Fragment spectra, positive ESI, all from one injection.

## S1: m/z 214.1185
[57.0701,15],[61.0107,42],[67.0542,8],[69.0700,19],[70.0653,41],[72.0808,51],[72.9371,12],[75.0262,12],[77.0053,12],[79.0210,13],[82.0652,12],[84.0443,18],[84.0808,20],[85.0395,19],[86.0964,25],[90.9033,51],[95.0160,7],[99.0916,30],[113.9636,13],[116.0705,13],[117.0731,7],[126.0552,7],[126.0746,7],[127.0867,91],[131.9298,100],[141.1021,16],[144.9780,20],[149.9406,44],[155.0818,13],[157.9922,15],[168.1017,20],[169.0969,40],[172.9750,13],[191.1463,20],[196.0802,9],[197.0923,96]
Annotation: Best ion formula, uncertain: C9H16N3O3+. This spectrum alone may not be enough to confirm it. (p = 0.81). Elutes at 403 s.
Fragment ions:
- 57.0701 C4H9+
- 67.0542 C5H7+
- 69.0700 C5H9+
- 70.0653 C4H8N+
- 72.0808 C4H10N+
- 82.0652 C5H8N+
- 84.0443 C4H6NO+
- 84.0808 C5H10N+
- 85.0395 C3H5N2O+
- 86.0964 C5H12N+
- 99.0916 C5H11N2+
- 116.0705 C5H10NO2+
- 126.0552 C6H8NO2+
- 127.0867 C6H11N2O+
- 141.1021 C7H13N2O+
- 155.0818 C7H11N2O2+
- 169.0969 C8H13N2O2+
- 197.0923 C9H13N2O3+

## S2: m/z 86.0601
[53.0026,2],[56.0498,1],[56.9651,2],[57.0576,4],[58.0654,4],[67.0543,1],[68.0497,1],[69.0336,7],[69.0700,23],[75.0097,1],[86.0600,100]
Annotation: Likely formula C4H7NO ([M+H]+, ion C4H8NO+). Elutes at 450 s.

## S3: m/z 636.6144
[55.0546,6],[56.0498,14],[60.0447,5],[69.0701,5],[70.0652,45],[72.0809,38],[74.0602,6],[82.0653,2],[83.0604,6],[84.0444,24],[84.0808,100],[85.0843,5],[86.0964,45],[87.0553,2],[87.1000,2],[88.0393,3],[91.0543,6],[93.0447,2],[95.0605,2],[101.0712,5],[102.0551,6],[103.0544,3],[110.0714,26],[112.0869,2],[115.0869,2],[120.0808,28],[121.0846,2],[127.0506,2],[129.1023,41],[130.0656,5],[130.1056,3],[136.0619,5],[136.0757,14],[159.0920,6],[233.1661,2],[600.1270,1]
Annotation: Fragments with one fitting formula: 159.0920 C10H11N2+, 136.0757 C8H10NO+, 136.0619 C5H6N5+, 129.1023 C6H13N2O+, 120.0808 C8H10N+, 110.0714 C5H8N3+, 102.0551 C4H8NO2+, 91.0543 C7H7+, 86.0964 C5H12N+, 84.0808 C5H10N+, 84.0444 C4H6NO+, 83.0604 C4H7N2+, 74.0602 C3H8NO+, 72.0809 C4H10N+, 70.0652 C4H8N+, 69.0701 C5H9+, 60.0447 C2H6NO+, 56.0498 C3H6N+, 55.0546 C4H7+. Often a marker: 120.0808 (phenylalanine immonium), 110.0714 (histidine immonium), 86.0964 (leucine or isoleucine immonium); isomers are possible. Elutes at 369 s.

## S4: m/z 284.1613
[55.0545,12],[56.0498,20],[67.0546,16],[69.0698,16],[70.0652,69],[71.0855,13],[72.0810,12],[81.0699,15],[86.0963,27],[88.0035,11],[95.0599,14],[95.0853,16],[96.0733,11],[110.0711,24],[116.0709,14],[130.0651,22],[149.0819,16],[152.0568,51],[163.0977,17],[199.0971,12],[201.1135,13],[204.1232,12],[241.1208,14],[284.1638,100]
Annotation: Fragments with one fitting formula: 163.0977 C8H11N4+, 149.0819 C7H9N4+, 130.0651 C9H8N+, 116.0709 C5H10NO2+, 110.0711 C5H8N3+, 95.0853 C7H11+, 95.0599 C5H7N2+, 86.0963 C5H12N+, 81.0699 C6H9+, 72.0810 C4H10N+, 71.0855 C5H11+, 70.0652 C4H8N+, 69.0698 C5H9+, 67.0546 C5H7+, 56.0498 C3H6N+, 55.0545 C4H7+. Often a marker: 130.0651 (indole methylene), 110.0711 (histidine immonium), 86.0963 (leucine or isoleucine immonium); isomers are possible. Elutes at 285 s.

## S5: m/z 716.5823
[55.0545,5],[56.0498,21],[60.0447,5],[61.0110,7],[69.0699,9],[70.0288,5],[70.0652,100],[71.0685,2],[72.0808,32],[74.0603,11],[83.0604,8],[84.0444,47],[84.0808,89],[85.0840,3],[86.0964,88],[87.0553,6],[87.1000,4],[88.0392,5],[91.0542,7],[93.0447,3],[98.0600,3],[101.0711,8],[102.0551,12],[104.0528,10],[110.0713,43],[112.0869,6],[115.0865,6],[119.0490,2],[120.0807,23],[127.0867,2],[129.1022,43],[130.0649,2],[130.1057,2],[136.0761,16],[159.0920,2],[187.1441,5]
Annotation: Fragments with one fitting formula: 136.0761 C8H10NO+, 129.1022 C6H13N2O+, 120.0807 C8H10N+, 115.0865 C5H11N2O+, 112.0869 C5H10N3+, 110.0713 C5H8N3+, 102.0551 C4H8NO2+, 101.0711 C4H9N2O+, 91.0542 C7H7+, 88.0392 C3H6NO2+, 87.0553 C3H7N2O+, 86.0964 C5H12N+, 84.0808 C5H10N+, 84.0444 C4H6NO+, 83.0604 C4H7N2+, 74.0603 C3H8NO+, 72.0808 C4H10N+, 70.0652 C4H8N+, 70.0288 C3H4NO+, 69.0699 C5H9+, 60.0447 C2H6NO+, 56.0498 C3H6N+, 55.0545 C4H7+. Often a marker: 136.0761 (tyrosine immonium), 120.0807 (phenylalanine immonium), 110.0713 (histidine immonium); isomers are possible. Elutes at 359 s.

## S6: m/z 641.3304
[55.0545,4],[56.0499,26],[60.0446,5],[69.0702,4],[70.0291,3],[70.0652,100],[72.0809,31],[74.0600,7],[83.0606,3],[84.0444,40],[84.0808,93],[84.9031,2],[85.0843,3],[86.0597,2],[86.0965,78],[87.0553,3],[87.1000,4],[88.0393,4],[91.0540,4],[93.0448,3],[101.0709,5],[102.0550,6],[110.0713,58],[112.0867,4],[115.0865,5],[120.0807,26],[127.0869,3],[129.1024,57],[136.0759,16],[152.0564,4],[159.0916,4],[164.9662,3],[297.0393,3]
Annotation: Fragments with one fitting formula: 136.0759 C8H10NO+, 129.1024 C6H13N2O+, 120.0807 C8H10N+, 115.0865 C5H11N2O+, 110.0713 C5H8N3+, 102.0550 C4H8NO2+, 86.0965 C5H12N+, 84.0808 C5H10N+, 84.0444 C4H6NO+, 74.0600 C3H8NO+, 72.0809 C4H10N+, 70.0652 C4H8N+, 60.0446 C2H6NO+, 56.0499 C3H6N+. Often a marker: 136.0759 (tyrosine immonium), 120.0807 (phenylalanine immonium), 110.0713 (histidine immonium); isomers are possible. Elutes at 364 s.

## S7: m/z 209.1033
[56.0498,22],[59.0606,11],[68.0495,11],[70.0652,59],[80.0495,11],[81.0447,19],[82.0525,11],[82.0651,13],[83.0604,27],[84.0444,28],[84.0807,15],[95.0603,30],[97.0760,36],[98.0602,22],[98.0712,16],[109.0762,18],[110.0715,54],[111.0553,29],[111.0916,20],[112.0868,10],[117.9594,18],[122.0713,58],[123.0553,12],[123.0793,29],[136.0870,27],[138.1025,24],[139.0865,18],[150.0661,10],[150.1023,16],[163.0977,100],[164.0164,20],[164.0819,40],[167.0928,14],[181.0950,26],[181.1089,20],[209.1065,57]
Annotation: Mass differences fit CO to 181.1089, C2H2O to 167.0928, CH3NO to 164.0819, CH2O2 to 163.0977. Formula candidates: C9H13N4O2+, score 0.85. The first would be C9H12N4O2 as [M+H]+. Assuming C9H13N4O2+: main product ions: 181.1089 C8H13N4O+, 167.0928 C7H11N4O+, 164.0819 C8H10N3O+, 163.0977 C8H11N4+, 150.1023 C8H12N3+, 150.0661 C7H8N3O+, 139.0865 C7H11N2O+, 138.1025 C7H12N3+, 136.0870 C7H10N3+, 123.0553 C6H7N2O+, 122.0713 C6H8N3+, 112.0868 C5H10N3+, 111.0916 C6H11N2+, 111.0553 C5H7N2O+, 110.0715 C5H8N3+, 109.0762 C6H9N2+, 98.0712 C4H8N3+, 98.0602 C5H8NO+, 97.0760 C5H9N2+, 95.0603 C5H7N2+, 84.0807 C5H10N+, 84.0444 C4H6NO+, 83.0604 C4H7N2+, 82.0651 C5H8N+, 81.0447 C4H5N2+, 80.0495 C5H6N+, 70.0652 C4H8N+, 68.0495 C4H6N+, 59.0606 C2H7N2+, 56.0498 C3H6N+. Elutes at 325 s.

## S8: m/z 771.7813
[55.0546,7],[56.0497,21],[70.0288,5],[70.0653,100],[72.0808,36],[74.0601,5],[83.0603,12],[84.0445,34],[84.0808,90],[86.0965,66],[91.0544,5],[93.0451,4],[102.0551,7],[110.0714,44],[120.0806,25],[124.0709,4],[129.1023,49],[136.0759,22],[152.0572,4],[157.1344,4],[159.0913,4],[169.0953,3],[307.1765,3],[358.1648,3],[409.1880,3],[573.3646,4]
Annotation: Fragments with one fitting formula: 136.0759 C8H10NO+, 129.1023 C6H13N2O+, 120.0806 C8H10N+, 110.0714 C5H8N3+, 102.0551 C4H8NO2+, 86.0965 C5H12N+, 84.0808 C5H10N+, 84.0445 C4H6NO+, 83.0603 C4H7N2+, 74.0601 C3H8NO+, 72.0808 C4H10N+, 70.0653 C4H8N+, 56.0497 C3H6N+, 55.0546 C4H7+. Often a marker: 136.0759 (tyrosine immonium), 120.0806 (phenylalanine immonium), 110.0714 (histidine immonium); isomers are possible. Elutes at 378 s.

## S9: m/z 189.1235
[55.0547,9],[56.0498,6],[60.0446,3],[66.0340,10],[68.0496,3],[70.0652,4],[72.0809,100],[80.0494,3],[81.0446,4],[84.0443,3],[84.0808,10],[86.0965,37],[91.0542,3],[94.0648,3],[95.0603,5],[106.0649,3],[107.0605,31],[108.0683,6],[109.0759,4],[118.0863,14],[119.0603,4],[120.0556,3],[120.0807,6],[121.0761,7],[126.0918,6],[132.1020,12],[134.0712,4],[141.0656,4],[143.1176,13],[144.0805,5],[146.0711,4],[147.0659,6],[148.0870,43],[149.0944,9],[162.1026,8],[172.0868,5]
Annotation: Mass differences fit CH2O2 to 143.1176. Fragments with one fitting formula: 143.1176 C7H15N2O+, 132.1020 C6H14NO2+, 126.0918 C7H12NO+, 118.0863 C5H12NO2+, 86.0965 C5H12N+, 84.0808 C5H10N+, 72.0809 C4H10N+, 56.0498 C3H6N+, 55.0547 C4H7+. Often a marker: 86.0965 (leucine or isoleucine immonium); isomers are possible. Elutes at 275 s.

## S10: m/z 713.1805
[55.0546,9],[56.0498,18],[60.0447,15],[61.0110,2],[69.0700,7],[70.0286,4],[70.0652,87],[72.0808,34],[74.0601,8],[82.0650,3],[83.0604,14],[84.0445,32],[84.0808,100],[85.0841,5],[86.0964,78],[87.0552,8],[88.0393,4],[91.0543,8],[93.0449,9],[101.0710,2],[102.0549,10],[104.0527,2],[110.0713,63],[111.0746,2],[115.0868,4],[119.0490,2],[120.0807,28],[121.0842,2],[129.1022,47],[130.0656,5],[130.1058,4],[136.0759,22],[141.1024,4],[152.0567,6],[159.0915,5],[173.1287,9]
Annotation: Fragments with one fitting formula: 173.1287 C8H17N2O2+, 136.0759 C8H10NO+, 130.0656 C9H8N+, 129.1022 C6H13N2O+, 120.0807 C8H10N+, 110.0713 C5H8N3+, 102.0549 C4H8NO2+, 93.0449 C5H5N2+, 91.0543 C7H7+, 87.0552 C3H7N2O+, 86.0964 C5H12N+, 84.0808 C5H10N+, 84.0445 C4H6NO+, 83.0604 C4H7N2+, 74.0601 C3H8NO+, 72.0808 C4H10N+, 70.0652 C4H8N+, 69.0700 C5H9+, 60.0447 C2H6NO+, 56.0498 C3H6N+, 55.0546 C4H7+. Often a marker: 136.0759 (tyrosine immonium), 120.0807 (phenylalanine immonium), 110.0713 (histidine immonium); isomers are possible. Elutes at 369 s.

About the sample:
Organism or sample type: Mus musculus
Instrument: Q Exactive
Setting: duodenum
Time: 89 days post infection
Health: Chagas disease
Material: small intestine tissue
Treatment: Trypanosoma cruzi infection
Distance from anus: 50 cm
Method: C8 reverse phase, positive mode, Q Exactive ddMS2
Title: Mice GIMap Small-Intestine Positive
